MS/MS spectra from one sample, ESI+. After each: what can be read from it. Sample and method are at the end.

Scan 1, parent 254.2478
95.085 / 2% C7H11+
97.101 / 5% C7H13+
100.076 / 3% C5H10NO+
109.101 / 3% C8H13+
111.117 / 2% C8H15+
114.091 / 5% C6H12NO+
121.101 / 3% C9H13+
123.117 / 3% C9H15+
128.107 / 5% C7H14NO+
135.117 / 5% C10H15+
139.112 / 3% C9H15O+
142.123 / 4% C8H16NO+
149.133 / 4%
163.148 / 3%
170.155 / 2% C10H20NO+
219.211 / 25% C16H27+
237.222 / 24% C16H29O+
254.248 / 100% C16H32NO+ (precursor)
Call: Tentatively the lipid FA 16:1 amide (C16H31NO, [M+H]+). Elutes at 4903 s.

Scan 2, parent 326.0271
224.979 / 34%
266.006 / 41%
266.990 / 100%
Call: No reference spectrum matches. Candidate ion formulas, none certain: C14H7F3NO5+ 0.32. Neutral losses: C2H4O2 to 266.006. Elutes at 4919 s.

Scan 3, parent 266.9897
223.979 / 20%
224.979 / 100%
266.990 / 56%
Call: Likely inorganic or metal-containing ion. Elutes at 4994 s.

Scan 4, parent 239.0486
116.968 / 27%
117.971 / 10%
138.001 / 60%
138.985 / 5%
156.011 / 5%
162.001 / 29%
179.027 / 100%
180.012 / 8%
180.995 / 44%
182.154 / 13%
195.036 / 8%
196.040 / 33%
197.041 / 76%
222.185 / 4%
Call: Likely inorganic or metal-containing ion. A better scan would help confirm this. Elutes at 4990 s.

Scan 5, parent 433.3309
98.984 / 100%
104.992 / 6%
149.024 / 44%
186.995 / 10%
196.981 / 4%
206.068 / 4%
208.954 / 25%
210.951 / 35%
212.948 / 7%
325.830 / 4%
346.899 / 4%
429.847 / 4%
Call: Composition C27H45O4+; not identified further. A better scan would help confirm this. Some main peaks are unassigned, so the spectrum may be mixed. Elutes at 5001 s.

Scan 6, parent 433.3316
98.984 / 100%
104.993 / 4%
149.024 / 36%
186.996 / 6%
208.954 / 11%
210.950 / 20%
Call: Best ion formula, uncertain: C27H45O4+. A better scan would help confirm this. Some main peaks are unassigned, so the spectrum may be mixed. Elutes at 4940 s.

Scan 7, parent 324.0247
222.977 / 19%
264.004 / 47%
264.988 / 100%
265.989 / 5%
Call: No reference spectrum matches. Candidate ion formulas, none certain: C11H12NNaO7P+ 0.48. Neutral losses: C2H4O2 to 264.004. Elutes at 4999 s.

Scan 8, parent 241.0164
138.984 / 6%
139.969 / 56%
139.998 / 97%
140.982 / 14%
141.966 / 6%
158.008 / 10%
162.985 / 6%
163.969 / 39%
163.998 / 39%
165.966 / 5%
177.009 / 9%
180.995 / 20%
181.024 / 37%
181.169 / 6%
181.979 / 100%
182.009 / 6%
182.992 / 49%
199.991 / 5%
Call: Likely calcium adduct ion: CaC4H13N2O5S+. Elutes at 5017 s.

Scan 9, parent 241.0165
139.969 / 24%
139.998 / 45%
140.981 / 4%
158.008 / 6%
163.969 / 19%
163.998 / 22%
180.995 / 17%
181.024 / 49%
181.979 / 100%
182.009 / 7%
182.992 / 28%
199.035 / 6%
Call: Likely calcium adduct ion: CaC4H13N2O5S+. Elutes at 4949 s.

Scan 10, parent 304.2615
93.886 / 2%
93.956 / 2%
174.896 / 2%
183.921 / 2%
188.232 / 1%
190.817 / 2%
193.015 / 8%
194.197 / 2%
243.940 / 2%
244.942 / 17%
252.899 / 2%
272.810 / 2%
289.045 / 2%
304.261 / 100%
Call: Composition C18H35NNaO+; not identified further. This ion alone may not settle the call. Elutes at 5028 s.

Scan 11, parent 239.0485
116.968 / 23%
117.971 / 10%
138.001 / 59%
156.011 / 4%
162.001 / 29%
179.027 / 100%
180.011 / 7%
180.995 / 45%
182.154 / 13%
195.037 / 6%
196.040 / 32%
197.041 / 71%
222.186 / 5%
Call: Likely inorganic or metal-containing ion. A better scan would help confirm this. Elutes at 4932 s.

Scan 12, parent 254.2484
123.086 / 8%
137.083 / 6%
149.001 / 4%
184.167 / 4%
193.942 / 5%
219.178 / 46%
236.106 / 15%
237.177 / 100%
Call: Composition C16H32NO+; not identified further. A better scan would help confirm this. Some main peaks are unassigned, so the spectrum may be mixed. Elutes at 5026 s.

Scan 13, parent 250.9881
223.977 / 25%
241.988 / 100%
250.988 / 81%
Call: Likely inorganic or metal-containing ion. Elutes at 5008 s.

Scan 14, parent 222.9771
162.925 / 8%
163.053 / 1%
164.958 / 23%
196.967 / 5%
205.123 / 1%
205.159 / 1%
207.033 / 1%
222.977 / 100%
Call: Likely inorganic or metal-containing ion. Elutes at 4923 s.

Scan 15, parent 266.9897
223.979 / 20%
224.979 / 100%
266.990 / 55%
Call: Likely inorganic or metal-containing ion. Elutes at 4934 s.

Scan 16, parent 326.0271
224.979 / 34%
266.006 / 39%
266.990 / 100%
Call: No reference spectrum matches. Candidate ion formulas, none certain: C12H12N3O4S2+ 0.35. Neutral losses: C2H4O2 to 266.006. Elutes at 4980 s.

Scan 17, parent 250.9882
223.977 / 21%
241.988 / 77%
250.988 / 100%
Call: Likely inorganic or metal-containing ion. Elutes at 4944 s.

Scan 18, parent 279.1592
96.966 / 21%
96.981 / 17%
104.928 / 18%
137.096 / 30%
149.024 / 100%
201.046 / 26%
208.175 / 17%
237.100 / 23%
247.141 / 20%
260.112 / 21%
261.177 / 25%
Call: C16H23O4+; most likely C16H22O4 as [M+H]+. No structure assigned. Elutes at 5000 s.

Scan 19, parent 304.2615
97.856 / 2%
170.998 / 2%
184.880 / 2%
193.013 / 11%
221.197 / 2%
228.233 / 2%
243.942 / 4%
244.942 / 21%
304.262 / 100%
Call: Composition C18H35NNaO+; not identified further. This ion alone may not settle the call. Elutes at 4958 s.

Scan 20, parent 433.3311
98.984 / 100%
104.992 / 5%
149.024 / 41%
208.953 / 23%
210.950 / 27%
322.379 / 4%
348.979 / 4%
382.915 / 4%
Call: Best ion formula, uncertain: C27H45O4+. A better scan would help confirm this. Some main peaks are unassigned, so the spectrum may be mixed. Elutes at 4880 s.

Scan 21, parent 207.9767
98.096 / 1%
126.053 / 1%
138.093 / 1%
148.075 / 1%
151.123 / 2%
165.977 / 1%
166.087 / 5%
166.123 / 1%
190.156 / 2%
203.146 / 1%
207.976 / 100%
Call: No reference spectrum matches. No formula scored well. Elutes at 4913 s.

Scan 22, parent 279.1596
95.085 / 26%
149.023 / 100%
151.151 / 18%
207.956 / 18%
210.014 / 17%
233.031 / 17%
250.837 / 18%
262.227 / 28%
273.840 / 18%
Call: C16H23O4+; most likely C16H22O4 as [M+H]+. No structure assigned. Elutes at 4938 s.

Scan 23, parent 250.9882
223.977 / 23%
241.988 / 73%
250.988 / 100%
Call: Likely inorganic or metal-containing ion. Elutes at 4889 s.

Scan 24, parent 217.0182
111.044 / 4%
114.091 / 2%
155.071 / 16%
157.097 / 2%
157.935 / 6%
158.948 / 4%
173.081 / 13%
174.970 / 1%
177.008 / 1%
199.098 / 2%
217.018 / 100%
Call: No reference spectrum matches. No formula scored well. Small ions: 111.044 C6H7O2+. Elutes at 4961 s.

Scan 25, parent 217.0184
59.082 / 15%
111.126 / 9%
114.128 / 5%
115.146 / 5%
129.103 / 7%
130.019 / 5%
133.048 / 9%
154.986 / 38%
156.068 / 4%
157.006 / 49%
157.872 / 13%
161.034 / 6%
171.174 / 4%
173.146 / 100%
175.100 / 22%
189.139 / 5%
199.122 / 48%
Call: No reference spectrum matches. No formula scored well. Elutes at 5024 s.

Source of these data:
Organism: Homo sapiens
MS platform: LTQ Orbitrap Velos
Method: lipidomics, positive mode
Material: Calu-3 2B4 cells
Time: 24 hours
Treatment: MERS-CoV delta16 mutant infection
Study: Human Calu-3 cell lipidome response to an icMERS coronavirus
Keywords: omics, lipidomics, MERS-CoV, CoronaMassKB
